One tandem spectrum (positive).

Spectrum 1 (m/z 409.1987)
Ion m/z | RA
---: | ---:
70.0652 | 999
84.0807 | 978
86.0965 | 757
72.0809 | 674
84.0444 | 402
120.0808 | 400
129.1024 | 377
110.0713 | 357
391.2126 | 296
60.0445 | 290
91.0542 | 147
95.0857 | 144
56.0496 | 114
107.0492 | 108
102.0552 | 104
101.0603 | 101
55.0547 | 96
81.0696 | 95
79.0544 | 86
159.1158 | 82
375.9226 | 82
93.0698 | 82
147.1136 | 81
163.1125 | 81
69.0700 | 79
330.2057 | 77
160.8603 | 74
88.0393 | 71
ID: By mass alone: 129.1024 C6H13N2O+, 120.0808 C8H10N+, 110.0713 C5H8N3+, 107.0492 C7H7O+, 102.0552 C4H8NO2+, 101.0603 C5H9O2+, 95.0857 C7H11+, 93.0698 C7H9+, 91.0542 C7H7+, 88.0393 C3H6NO2+, 86.0965 C5H12N+, 84.0807 C5H10N+, 84.0444 C4H6NO+, 81.0696 C6H9+, 79.0544 C6H7+, 72.0809 C4H10N+, 70.0652 C4H8N+, 69.0700 C5H9+, 60.0445 C2H6NO+, 56.0496 C3H6N+, 55.0547 C4H7+. RT 157 s.

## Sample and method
Species: Mus musculus
MS platform: Q Exactive
Study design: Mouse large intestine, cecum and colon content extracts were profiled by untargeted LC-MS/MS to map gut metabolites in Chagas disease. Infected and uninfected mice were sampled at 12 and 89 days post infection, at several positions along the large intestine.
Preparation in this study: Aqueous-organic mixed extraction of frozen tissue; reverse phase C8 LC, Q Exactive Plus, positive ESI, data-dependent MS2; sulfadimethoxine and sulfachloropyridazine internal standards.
This injection: treatment: uninfected control; method: reverse phase C8, positive ESI, Q Exactive Plus, ddMS2; material: large intestine tissue; health: healthy; setting: 2.5 cm from anus; time: 89 days post infection
Title: Mice GIMap Large-Intestine Positive
